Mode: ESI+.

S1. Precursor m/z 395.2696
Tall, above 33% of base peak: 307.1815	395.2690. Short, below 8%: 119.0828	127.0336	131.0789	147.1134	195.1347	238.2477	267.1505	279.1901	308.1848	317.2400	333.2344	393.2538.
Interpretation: Best ion formula, uncertain: C25H35N2O2+. It comes off at 6.6 min.

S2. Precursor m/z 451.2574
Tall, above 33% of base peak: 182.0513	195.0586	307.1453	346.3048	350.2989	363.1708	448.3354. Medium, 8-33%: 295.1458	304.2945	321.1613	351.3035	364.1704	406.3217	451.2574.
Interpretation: Unassigned. It comes off at 6.7 min.

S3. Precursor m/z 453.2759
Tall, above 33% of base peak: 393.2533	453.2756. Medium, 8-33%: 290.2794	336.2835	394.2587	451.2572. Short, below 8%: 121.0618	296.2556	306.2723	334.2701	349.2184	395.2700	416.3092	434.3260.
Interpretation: Mass differences fit C2H4O2 to 393.2533. It comes off at 6.2 min.

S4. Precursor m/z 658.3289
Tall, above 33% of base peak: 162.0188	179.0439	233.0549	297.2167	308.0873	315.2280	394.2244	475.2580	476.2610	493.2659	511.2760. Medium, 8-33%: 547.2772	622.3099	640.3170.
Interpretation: Mass differences fit H2O to 640.3170. It comes off at 5.8 min.

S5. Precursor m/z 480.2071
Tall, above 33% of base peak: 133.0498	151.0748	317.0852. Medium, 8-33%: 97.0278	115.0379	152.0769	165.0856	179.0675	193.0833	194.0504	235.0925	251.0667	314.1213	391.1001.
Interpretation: Likely formula C20H30O12 ([M+NH4]+, ion C20H34NO12+). It comes off at 2.8 min.

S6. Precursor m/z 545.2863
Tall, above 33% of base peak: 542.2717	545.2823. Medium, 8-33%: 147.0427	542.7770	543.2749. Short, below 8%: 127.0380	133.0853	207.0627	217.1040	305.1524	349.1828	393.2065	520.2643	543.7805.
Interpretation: Fragments with one fitting formula: 133.0853 C6H13O3+. It comes off at 4.2 min.

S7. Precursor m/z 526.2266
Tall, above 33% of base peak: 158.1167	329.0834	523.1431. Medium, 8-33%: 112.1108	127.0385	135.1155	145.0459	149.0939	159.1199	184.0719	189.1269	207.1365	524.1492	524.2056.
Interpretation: Fragments with one fitting formula: 135.1155 C10H15+, 127.0385 C6H7O3+, 112.1108 C7H14N+. It comes off at 3.8 min.

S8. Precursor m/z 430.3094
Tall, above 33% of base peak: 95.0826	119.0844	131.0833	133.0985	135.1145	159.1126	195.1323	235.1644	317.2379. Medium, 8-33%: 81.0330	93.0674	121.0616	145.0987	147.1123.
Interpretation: Fragments with one fitting formula: 119.0844 C9H11+. It comes off at 6.5 min.

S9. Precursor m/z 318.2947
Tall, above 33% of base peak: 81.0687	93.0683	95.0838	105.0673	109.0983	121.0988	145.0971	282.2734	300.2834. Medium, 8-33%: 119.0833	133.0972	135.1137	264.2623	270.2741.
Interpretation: Mass differences fit H2O to 300.2834, 3 H2O to 264.2623. Fragments with one fitting formula: 81.0687 C6H9+. It comes off at 6.5 min.

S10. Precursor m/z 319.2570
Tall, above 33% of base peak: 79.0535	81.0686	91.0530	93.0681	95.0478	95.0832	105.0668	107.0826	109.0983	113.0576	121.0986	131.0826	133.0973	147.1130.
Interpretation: Fragments with one fitting formula: 91.0530 C7H7+, 81.0686 C6H9+, 79.0535 C6H7+. It comes off at 6.6 min.

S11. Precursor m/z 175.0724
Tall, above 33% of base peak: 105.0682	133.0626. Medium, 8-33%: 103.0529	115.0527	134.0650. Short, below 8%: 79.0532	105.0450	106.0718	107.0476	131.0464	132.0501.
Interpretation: Fragments with one fitting formula: 115.0527 C9H7+, 103.0529 C8H7+. It comes off at 5.7 min.

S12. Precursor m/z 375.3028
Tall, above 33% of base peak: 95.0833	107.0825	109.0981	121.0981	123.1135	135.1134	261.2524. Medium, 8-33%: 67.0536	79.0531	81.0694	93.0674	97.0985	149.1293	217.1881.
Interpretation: Fragments with one fitting formula: 81.0694 C6H9+, 79.0531 C6H7+, 67.0536 C5H7+. It comes off at 6.8 min.

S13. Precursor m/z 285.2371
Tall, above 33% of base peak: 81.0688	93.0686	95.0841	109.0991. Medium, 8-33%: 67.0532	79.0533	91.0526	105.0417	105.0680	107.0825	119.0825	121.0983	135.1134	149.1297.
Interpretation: Fragments with one fitting formula: 81.0688 C6H9+, 79.0533 C6H7+, 67.0532 C5H7+. It comes off at 6.3 min.

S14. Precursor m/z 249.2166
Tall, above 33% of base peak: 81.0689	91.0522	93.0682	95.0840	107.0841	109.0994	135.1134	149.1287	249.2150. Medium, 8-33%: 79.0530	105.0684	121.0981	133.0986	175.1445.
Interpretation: No confident match or formula. It comes off at 6.3 min.

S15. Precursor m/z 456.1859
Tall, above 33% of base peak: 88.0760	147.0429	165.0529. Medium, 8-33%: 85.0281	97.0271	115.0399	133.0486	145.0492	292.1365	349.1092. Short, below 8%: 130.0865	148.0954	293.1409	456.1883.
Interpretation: Best ion formula, uncertain: C21H30NO10+. Confidence 0.53. It comes off at 2.9 min.
Peaks: 85.0281: C4H5O2+; 88.0760: C4H10NO+; 97.0271: C5H5O2+; 130.0865: C6H12NO2+; 133.0486: C5H9O4+; 145.0492: C6H9O4+; 147.0429: C9H7O2+; 148.0954: C6H14NO3+; 165.0529: C9H9O3+; 292.1365: C12H22NO7+; 349.1092: C14H21O10+; 456.1883: C21H30NO10+ (precursor)
Possible structures for C21H26O10 [M+NH4]+ (probability): O=C(C=Cc1ccc(O)cc1)OC1C(OC2CC=CC(O)C2O)OC(CO)C(O)C1O, p=10%; other, p=90%

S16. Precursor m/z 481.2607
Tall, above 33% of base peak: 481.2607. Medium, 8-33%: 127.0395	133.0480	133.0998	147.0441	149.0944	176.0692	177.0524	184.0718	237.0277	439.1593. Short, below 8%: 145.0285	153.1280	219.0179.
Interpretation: Fragments with one fitting formula: 133.0998 C10H13+. It comes off at 3.6 min.

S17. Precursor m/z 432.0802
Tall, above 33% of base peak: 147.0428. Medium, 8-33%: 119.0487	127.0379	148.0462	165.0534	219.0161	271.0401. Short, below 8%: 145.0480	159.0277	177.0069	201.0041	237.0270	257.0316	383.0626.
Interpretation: Tentative formulas, best first: C15H19N3O10P+, score 0.68. If right, neutral C15H18N3O10P, [M+H]+. Assuming C15H19N3O10P+: assigned ions: 257.0316 C9H10N2O5P+, 219.0161 C6H8N2O5P+, 201.0041 C6H6N2O4P+, 165.0534 C9H9O3+, 159.0277 C6H7O5+, 147.0428 C9H7O2+, 145.0480 C6H9O4+, 127.0379 C6H7O3+, 119.0487 C8H7O+. It comes off at 3.5 min.

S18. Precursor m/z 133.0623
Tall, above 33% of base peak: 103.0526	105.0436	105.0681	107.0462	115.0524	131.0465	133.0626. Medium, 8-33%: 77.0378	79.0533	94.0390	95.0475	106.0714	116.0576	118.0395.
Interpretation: Fragments with one fitting formula: 105.0436 C6H5N2+, 94.0390 C4H4N3+, 79.0533 C6H7+, 77.0378 C6H5+. It comes off at 5.7 min.

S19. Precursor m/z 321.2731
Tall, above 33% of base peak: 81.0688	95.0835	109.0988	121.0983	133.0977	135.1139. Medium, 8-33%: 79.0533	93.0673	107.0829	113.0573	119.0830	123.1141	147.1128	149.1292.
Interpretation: Fragments with one fitting formula: 81.0688 C6H9+, 79.0533 C6H7+. It comes off at 6.4 min.

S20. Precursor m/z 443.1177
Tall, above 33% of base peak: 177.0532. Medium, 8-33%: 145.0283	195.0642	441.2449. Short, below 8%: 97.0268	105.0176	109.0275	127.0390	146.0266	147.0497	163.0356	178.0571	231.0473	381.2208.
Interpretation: Fragments with one fitting formula: 127.0390 C6H7O3+. Tentative formulas, best first: C13H24N4O11P+, score 0.12. It comes off at 3.7 min.

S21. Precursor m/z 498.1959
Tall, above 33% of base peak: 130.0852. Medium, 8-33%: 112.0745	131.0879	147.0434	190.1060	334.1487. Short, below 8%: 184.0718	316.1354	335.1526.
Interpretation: Likely formula C23H31NO11 ([M+H]+, ion C23H32NO11+). Confidence 0.74. It comes off at 3.2 min.
Peaks: 112.0745: C6H10NO+; 130.0852: C6H12NO2+; 147.0434: C9H7O2+; 190.1060: C8H16NO4+; 334.1487: C14H24NO8+

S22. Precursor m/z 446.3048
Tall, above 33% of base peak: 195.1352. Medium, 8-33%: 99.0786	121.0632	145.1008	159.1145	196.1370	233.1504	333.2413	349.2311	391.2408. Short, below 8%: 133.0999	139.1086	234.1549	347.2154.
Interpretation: Fragments with one fitting formula: 145.1008 C11H13+, 133.0999 C10H13+. It comes off at 5.6 min.

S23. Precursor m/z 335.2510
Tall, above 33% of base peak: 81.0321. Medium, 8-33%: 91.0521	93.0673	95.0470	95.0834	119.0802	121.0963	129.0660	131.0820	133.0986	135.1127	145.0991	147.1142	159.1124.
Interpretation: Fragments with one fitting formula: 121.0963 C4H13N2O2+, 119.0802 C4H11N2O2+. It comes off at 6.9 min.

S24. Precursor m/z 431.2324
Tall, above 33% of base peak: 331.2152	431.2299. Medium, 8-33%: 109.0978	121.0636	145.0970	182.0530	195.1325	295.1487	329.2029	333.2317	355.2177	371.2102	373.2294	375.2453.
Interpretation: Mass differences fit C2H4O2 to 371.2102. It comes off at 6.7 min.

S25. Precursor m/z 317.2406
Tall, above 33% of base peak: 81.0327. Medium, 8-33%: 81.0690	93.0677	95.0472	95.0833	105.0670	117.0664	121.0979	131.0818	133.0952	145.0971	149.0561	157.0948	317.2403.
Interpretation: Fragments with one fitting formula: 81.0690 C6H9+. It comes off at 6.9 min.

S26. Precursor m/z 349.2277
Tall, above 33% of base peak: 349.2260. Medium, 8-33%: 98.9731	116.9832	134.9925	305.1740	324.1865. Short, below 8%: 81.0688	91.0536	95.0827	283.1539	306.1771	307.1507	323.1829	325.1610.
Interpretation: Fragments with one fitting formula: 91.0536 C7H7+, 81.0688 C6H9+. It comes off at 6.8 min.

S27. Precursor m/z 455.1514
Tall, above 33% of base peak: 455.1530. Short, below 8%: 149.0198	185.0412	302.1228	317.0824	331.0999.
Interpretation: Best ion formula, uncertain: C19H28NaO11+. Confidence 0.51. It comes off at 0.8 min.
Peaks: 149.0198: C6H6NaO3+; 185.0412: C6H10NaO5+; 317.0824: C11H18NaO9+; 455.1530: C19H28NaO11+ (precursor)
Possible structures for C19H28O11 [M+Na]+ (probability): COc1ccccc1OC1OC(COC2OC(C)C(O)C(O)C2O)C(O)C(O)C1O (in silico), p=7%; COc1ccc(OC2OC(CO)C(O)C(O)C2OC2OC(C)C(O)C(O)C2O)cc1, p=3%; other, p=90%

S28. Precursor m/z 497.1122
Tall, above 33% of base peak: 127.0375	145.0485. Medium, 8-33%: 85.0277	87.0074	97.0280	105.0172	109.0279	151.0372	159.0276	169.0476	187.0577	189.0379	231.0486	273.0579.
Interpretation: Best ion formula, uncertain: C18H25O16+. Confidence 0.77. It comes off at 3.5 min.
Peaks: 85.0277: C4H5O2+; 87.0074: C3H3O3+; 97.0280: C5H5O2+; 105.0172: C3H5O4+; 109.0279: C6H5O2+; 127.0375: C6H7O3+; 145.0485: C6H9O4+; 151.0372: C8H7O3+; 159.0276: C6H7O5+; 169.0476: C8H9O4+; 189.0379: C7H9O6+; 231.0486: C9H11O7+; 273.0579: C11H13O8+

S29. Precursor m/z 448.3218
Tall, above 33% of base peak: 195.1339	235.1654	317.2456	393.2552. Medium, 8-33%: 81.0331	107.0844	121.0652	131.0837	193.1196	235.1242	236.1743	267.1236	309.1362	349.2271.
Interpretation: Fragments with one fitting formula: 107.0844 C8H11+. It comes off at 5.3 min.

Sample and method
Source given for the study: food metagenome
Mass spectrometer: maXis
Preparation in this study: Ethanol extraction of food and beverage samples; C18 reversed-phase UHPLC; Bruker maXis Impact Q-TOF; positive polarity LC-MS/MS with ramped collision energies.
Material: food and beverage
Method: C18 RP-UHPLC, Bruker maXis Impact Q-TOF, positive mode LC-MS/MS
Extract: ethanol
Dataset: Global Foodomics dataset 3500
Tags: food
